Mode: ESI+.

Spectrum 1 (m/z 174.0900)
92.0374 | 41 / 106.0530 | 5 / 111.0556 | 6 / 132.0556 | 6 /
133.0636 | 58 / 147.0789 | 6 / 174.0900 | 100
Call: By mass alone: 132.0556 C7H6N3+. Formula: undetermined. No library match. Observed at 8.0 min.

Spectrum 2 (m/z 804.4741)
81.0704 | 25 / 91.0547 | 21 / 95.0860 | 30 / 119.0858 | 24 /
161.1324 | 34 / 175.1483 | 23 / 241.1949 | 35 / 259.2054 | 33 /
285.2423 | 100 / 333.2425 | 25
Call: By mass alone: 161.1324 C12H17+, 119.0858 C9H11+, 95.0860 C7H11+, 91.0547 C7H7+, 81.0704 C6H9+. Formula: undetermined. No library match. Observed at 8.0 min.

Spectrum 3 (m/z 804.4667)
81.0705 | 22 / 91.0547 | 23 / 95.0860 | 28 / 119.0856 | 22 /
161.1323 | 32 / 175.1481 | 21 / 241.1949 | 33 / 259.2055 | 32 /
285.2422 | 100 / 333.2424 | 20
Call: By mass alone: 161.1323 C12H17+, 119.0856 C9H11+, 95.0860 C7H11+, 91.0547 C7H7+, 81.0705 C6H9+. Formula: undetermined. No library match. Observed at 8.0 min.

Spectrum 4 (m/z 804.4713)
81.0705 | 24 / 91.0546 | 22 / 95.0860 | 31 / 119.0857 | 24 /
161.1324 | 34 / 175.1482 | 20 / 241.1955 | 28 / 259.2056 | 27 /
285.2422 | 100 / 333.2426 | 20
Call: By mass alone: 161.1324 C12H17+, 119.0857 C9H11+, 95.0860 C7H11+, 91.0546 C7H7+, 81.0705 C6H9+. Formula: undetermined. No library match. Observed at 8.0 min.

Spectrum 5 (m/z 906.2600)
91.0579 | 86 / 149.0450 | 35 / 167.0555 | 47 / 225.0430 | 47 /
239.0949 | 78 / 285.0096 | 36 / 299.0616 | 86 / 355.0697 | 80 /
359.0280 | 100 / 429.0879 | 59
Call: By mass alone: 149.0450 C5H9O5+. Formula: undetermined. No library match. Observed at 7.9 min.

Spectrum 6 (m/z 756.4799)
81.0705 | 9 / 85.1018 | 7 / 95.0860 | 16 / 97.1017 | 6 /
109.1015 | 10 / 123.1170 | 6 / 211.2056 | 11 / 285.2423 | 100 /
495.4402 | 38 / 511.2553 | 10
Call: By mass alone: 123.1170 C9H15+, 109.1015 C8H13+, 97.1017 C7H13+, 95.0860 C7H11+, 85.1018 C6H13+, 81.0705 C6H9+. Ranked ion formulas (unconfirmed): C42H66N3O9+ (97% of fragment height). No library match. Observed at 7.9 min.

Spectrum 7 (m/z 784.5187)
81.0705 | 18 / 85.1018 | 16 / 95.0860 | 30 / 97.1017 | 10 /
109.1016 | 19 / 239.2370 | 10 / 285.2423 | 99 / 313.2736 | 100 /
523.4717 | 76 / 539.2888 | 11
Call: By mass alone: 109.1016 C8H13+, 97.1017 C7H13+, 95.0860 C7H11+, 85.1018 C6H13+, 81.0705 C6H9+. Formula: undetermined. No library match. Observed at 8.0 min.

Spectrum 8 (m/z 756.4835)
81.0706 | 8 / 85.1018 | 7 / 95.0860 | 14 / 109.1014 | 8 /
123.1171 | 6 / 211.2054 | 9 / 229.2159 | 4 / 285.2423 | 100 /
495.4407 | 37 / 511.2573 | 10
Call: By mass alone: 123.1171 C9H15+, 109.1014 C8H13+, 95.0860 C7H11+, 85.1018 C6H13+, 81.0706 C6H9+. Ranked ion formulas (unconfirmed): C47H66NO7+ (97% of fragment height). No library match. Observed at 8.0 min.

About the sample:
Instrument: Q Exactive
Study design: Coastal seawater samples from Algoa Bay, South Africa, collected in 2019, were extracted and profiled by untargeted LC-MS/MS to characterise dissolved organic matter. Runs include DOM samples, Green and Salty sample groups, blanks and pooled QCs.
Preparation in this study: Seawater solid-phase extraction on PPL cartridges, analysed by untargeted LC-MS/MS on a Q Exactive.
Run type: pooled QC
Data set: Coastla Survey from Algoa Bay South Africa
